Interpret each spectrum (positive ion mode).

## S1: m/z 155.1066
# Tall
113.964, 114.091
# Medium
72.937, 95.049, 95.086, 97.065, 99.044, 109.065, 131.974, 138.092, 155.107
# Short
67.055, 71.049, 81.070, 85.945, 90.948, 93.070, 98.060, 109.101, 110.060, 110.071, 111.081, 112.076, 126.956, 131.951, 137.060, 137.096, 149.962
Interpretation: Ion C9H15O2+, likely [M+H]+ of C9H14O2; structure open. Eluted at 65 s.

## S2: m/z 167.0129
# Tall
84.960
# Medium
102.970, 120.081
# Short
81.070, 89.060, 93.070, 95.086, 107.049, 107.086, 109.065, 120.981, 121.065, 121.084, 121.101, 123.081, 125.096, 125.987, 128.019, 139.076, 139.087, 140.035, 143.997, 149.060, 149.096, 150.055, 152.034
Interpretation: Probably not a sample metabolite as such: calcium adduct ion, CaC5H7N2O2+. Eluted at 72 s.

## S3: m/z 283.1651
# Tall
283.165 [precursor]
# Medium
183.113 [C9H15N2O2+ (C5H8O2 lost)]
# Short
55.055 [C4H7+], 59.050, 83.060 [C4H7N2+], 89.060, 101.060 [C5H9O2+ (C9H14N2O2 lost)], 114.091 [C6H12NO+ (C8H11NO3 lost)], 133.086, 152.032, 154.084, 167.070, 184.116, 239.149, 265.116
Interpretation: Best ion formula, uncertain: C14H23N2O4+. Eluted at 62 s.
Structure candidates for C14H23N2O4 [M]+, most likely first: Cc1n(CCCCC(=O)O)cc[n+]1CCCCC(=O)O (in silico): 16%; none of these: 84%

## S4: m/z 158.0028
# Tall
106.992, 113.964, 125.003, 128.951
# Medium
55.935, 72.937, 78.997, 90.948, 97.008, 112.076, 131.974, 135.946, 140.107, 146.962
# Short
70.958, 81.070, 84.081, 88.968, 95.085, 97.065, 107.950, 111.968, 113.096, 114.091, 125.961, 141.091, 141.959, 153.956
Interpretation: Probably not a sample metabolite as such: iron adduct ion, FeC5H10O2+. Eluted at 71 s.

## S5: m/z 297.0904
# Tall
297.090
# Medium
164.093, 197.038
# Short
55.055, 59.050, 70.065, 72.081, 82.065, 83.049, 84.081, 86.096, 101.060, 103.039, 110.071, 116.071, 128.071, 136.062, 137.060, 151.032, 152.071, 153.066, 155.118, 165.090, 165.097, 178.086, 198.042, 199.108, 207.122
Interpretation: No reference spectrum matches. No confident formula. Low-mass fragments fit 152.071 C8H10NO2+, 136.062 C5H6N5+, 128.071 C6H10NO2+, 116.071 C5H10NO2+, 101.060 C5H9O2+, 86.096 C5H12N+, 84.081 C5H10N+, 83.049 C5H7O+, 72.081 C4H10N+, 70.065 C4H8N+, 59.050 C3H7O+, 55.055 C4H7+. Eluted at 59 s.

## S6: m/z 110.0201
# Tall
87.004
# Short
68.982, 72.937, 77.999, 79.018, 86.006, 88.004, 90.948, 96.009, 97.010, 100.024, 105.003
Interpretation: Probably not a sample metabolite as such: magnesium adduct ion, MgC2H4N3O+. A better scan would help confirm this. Eluted at 66 s.

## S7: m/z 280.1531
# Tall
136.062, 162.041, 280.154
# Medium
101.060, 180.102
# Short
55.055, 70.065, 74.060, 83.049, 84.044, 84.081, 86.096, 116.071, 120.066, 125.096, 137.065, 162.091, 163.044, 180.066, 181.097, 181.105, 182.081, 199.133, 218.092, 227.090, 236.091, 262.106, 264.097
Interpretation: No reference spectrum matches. No confident formula. Low-mass fragments fit 162.041 C6H4N5O+, 136.062 C5H6N5+, 120.066 C4H10NO3+, 101.060 C5H9O2+, 86.096 C5H12N+, 84.081 C5H10N+, 83.049 C5H7O+, 55.055 C4H7+. Eluted at 60 s.

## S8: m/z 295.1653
# Tall
86.096 [C5H12N+], 295.165 [precursor]
# Medium
101.060 [C5H9O2+ (C10H14N2O2 lost)], 177.102 [C10H13N2O+ (C5H10O3 lost)], 195.113 [C10H15N2O2+ (C5H8O2 lost)]
# Short
55.055 [C4H7+], 59.050, 69.070, 83.049 [C5H7O+], 84.081, 87.100, 120.081, 136.076 [C8H10NO+ (C7H13NO3 lost)], 149.107 [C9H13N2+ (C6H10O4 lost)], 164.093, 165.055 [C9H9O3+ (C6H14N2O lost)], 178.106, 182.082 [C9H12NO3+ (C6H11NO lost)], 197.038
Interpretation: [M+H]+ of C15H22N2O4; probably Ile-Tyr, CCC(C)C(N)C(=O)NC(Cc1ccc(O)cc1)C(=O)O or a near isomer. Class: Carboxylic acids and derivatives. A better scan would help confirm this. Eluted at 63 s.
Structure candidates for C15H22N2O4 [M+H]+, most likely first: H-Leu-Tyr-OH, CC(C)CC(N)C(=O)NC(Cc1ccc(O)cc1)C(=O)O: 15%; Ile-Tyr, CCC(C)C(N)C(=O)NC(Cc1ccc(O)cc1)C(=O)O: 9%; none of these: 76%

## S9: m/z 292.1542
# Tall
292.154 [precursor]
# Medium
86.096 [C5H12N+], 183.081 [C13H11O+ (C3H11NO3 lost)], 274.143
# Short
70.065 [C4H8N+], 72.081 [C4H10N+], 84.044 [C4H6NO+], 84.081 [C5H10N+], 93.070 [C7H9+ (C9H13NO4 lost)], 101.060 [C5H9O2+ (C11H13NO2 lost)], 114.055 [C5H8NO2+ (C11H14O2 lost)], 116.071 [C5H10NO2+ (C11H12O2 lost)], 120.081 [C8H10N+ (C8H12O4 lost)], 129.102, 130.086 [C6H12NO2+ (C10H10O2 lost)], 132.066 [C5H10NO3+ (C11H12O lost)], 132.102 [C6H14NO2+ (C10H8O2 lost)], 150.091 [C9H12NO+ (C7H10O3 lost)], 151.039 [C8H7O3+ (C8H15NO lost)], 151.075 [C9H11O2+ (C7H11NO2 lost)], 177.102, 179.070 [C10H11O3+ (C6H11NO lost)], 184.084, 211.096 [C11H15O4+ (C5H7N lost)], 215.106 [C14H15O2+ (C2H7NO2 lost)], 242.117 [C15H16NO2+ (CH6O2 lost)], 246.132, 246.148 [C15H20NO2+ (CH2O2 lost)]
Interpretation: Ion C16H22NO4+, likely [M+H]+ of C16H21NO4; structure open. Eluted at 64 s.

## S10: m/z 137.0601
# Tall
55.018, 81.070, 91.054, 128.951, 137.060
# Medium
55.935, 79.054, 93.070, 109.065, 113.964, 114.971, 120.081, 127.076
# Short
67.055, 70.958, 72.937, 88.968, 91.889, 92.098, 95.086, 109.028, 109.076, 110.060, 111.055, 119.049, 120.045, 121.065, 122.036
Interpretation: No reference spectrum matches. No confident formula. Losses from the precursor: H2O to 119.049, CO to 109.065, CO2 to 93.070, CH2O2 to 91.054. Low-mass fragments fit 121.065 C8H9O+, 109.065 C7H9O+, 109.028 C6H5O2+, 93.070 C7H9+, 91.054 C7H7+, 81.070 C6H9+, 79.054 C6H7+, 67.055 C5H7+, 55.018 C3H3O+. Eluted at 73 s.

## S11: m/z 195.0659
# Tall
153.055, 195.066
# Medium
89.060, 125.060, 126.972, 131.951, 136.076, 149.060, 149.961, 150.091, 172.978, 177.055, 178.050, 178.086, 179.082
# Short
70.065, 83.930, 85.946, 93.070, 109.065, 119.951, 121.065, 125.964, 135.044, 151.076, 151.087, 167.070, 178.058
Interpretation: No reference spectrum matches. No confident formula. Losses from the precursor: H2O to 177.055, C2H2O to 153.055, CH2O2 to 149.060, C2H4O2 to 135.044. Low-mass fragments fit 167.070 C9H11O3+, 153.055 C8H9O3+, 151.076 C9H11O2+, 125.060 C7H9O2+, 121.065 C8H9O+, 109.065 C7H9O+, 93.070 C7H9+, 89.060 C4H9O2+. Eluted at 62 s.

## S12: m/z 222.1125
# Tall
176.107 [C11H14NO+ (CH2O2 lost)]
# Medium
101.060 [C5H9O2+ (C7H7NO lost)], 122.097 [C8H12N+ (C4H4O3 lost)], 134.096 [C9H12N+ (C3H4O3 lost)], 155.975, 177.956, 200.973, 204.102 [C12H14NO2+ (H2O lost)], 222.112 [precursor]
# Short
55.055 [C4H7+ (C8H9NO3 lost)], 58.066 [C3H8N+ (C9H8O3 lost)], 83.049 [C5H7O+ (C7H9NO2 lost)], 91.054 [C7H7+ (C5H9NO3 lost)], 94.065 [C6H8N+ (C6H8O3 lost)], 108.044 [C6H6NO+ (C6H10O2 lost)], 113.964, 120.081 [C8H10N+ (C4H6O3 lost)], 137.965, 148.112 [C10H14N+ (C2H2O3 lost)], 156.983, 158.096 [C11H12N+ (CH2O2 + H2O lost)], 159.969, 162.055 [C9H8NO2+ (C3H8O lost)], 165.054 [C9H9O3+ (C3H7N lost)], 177.110, 182.962, 205.106, 205.134
Interpretation: Ion C12H16NO3+, likely [M+H]+ of C12H15NO3; structure open. Eluted at 70 s.

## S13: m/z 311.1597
# Tall
111.055 [C5H7N2O+], 211.108 [C10H15N2O3+ (C5H8O2 lost)], 311.160 [precursor]
# Medium
101.060 [C5H9O2+]
# Short
55.055 [C4H7+], 59.050 [C3H7O+], 70.065, 83.049 [C5H7O+], 84.044, 84.081 [C5H10N+], 86.096, 96.051, 102.063, 112.059, 116.071, 118.086 [C5H12NO2+ (C10H11NO3 lost)], 122.071, 130.065, 130.087, 136.076, 182.082, 193.097, 195.066, 195.113, 209.129 [C11H17N2O2+ (C4H6O3 lost)], 212.112, 226.155, 268.165
Interpretation: Best ion formula, uncertain: C15H23N2O5+. Another ion of the same compound would help confirm this. Eluted at 61 s.

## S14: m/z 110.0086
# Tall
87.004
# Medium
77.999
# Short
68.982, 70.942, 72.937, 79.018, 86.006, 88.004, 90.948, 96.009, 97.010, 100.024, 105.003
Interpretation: Probably not a sample metabolite as such: magnesium adduct ion, MgC3H4NO2+. Eluted at 65 s.

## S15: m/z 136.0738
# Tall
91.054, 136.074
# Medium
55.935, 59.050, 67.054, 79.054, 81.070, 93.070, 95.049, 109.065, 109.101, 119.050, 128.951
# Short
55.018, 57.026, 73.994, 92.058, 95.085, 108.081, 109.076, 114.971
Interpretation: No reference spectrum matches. No confident formula. Low-mass fragments fit 108.081 C7H10N+, 95.049 C6H7O+, 93.070 C7H9+, 91.054 C7H7+, 81.070 C6H9+, 67.054 C5H7+, 59.050 C3H7O+, 55.018 C3H3O+. Eluted at 62 s.

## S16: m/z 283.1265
# Tall
152.032 [C5H7NNaO3+ (C6H13NO2 lost)], 154.084 [C6H13NNaO2+ (C5H7NO3 lost)], 283.127 [precursor]
# Medium
83.060 [C4H7N2+], 103.039 [C4H7O3+ (C7H13N2NaO2 lost)], 183.113 [C9H15N2O2+ (C2H5NaO3 lost)], 265.116 [C11H18N2NaO4+ (H2O lost)]
# Short
55.055 [C4H7+], 59.050 [C3H7O+], 87.044 [C4H7O2+ (C7H13N2NaO3 lost)], 91.889, 101.060 [C5H9O2+ (C6H11N2NaO3 lost)], 103.075 [C5H11O2+ (C6H9N2NaO3 lost)], 119.070 [C5H11O3+ (C6H9N2NaO2 lost)], 123.081 [C8H11O+ (C3H9N2NaO4 lost)], 140.071 [C7H10NO2+ (C4H10NNaO3 lost)], 147.065 [C6H11O4+ (C5H9N2NaO lost)], 152.057, 153.035, 155.087, 170.042 [C5H9NNaO4+ (C6H11NO lost)], 184.117, 221.102, 238.105 [C10H17NNaO4+ (CH3NO lost)], 247.105, 266.100 [C11H17NNaO5+ (NH3 lost)], 266.120, 268.084
Interpretation: Tentatively gamma-Glutamylleucine, CC(C)CC(NC(=O)CCC(N)C(=O)O)C(=O)O or a related isomer (C11H20N2O5, [M+Na]+). Another ion of the same compound would help confirm this. Eluted at 68 s.

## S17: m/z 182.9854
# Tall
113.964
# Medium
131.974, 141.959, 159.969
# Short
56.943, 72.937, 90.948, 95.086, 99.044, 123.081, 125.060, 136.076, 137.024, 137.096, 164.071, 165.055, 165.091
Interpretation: Likely inorganic or metal-containing ion. Eluted at 60 s.

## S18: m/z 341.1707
# Tall
241.118 [C11H17N2O4+ (C5H8O2 lost)], 341.171 [precursor]
# Short
55.055 [C4H7+], 63.012, 70.065 [C4H8N+], 84.081 [C5H10N+], 86.096, 91.887, 91.890, 101.060 [C5H9O2+], 110.071, 116.071 [C5H10NO2+], 128.071, 136.076 [C8H10NO+], 141.066 [C6H9N2O2+], 146.093, 185.233, 229.155, 242.121, 243.134, 264.087, 265.119 [C13H17N2O4+ (C3H8O2 lost)], 283.140, 286.990, 306.097, 330.022
Interpretation: Best ion formula, uncertain: C16H25N2O6+. Another ion of the same compound would help confirm this. Eluted at 61 s.

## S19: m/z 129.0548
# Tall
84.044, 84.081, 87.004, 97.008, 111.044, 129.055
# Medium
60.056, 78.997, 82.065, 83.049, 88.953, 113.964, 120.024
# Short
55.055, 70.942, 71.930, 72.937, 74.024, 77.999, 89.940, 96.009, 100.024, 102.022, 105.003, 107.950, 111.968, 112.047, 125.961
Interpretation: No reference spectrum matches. No confident formula. Losses from the precursor: H2O to 111.044, CH2O2 to 83.049. Low-mass fragments fit 111.044 C6H7O2+, 84.044 C4H6NO+, 83.049 C5H7O+, 74.024 C2H4NO2+, 55.055 C4H7+. Eluted at 63 s.

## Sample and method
Organism or sample type: Homo sapiens
Mass spectrometer: Q Exactive
Study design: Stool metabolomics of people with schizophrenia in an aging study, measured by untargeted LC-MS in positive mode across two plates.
Method: positive mode, Q Exactive
Material: stool
Clinical group: schizophrenia
Dataset: Schizophrenia and aging study
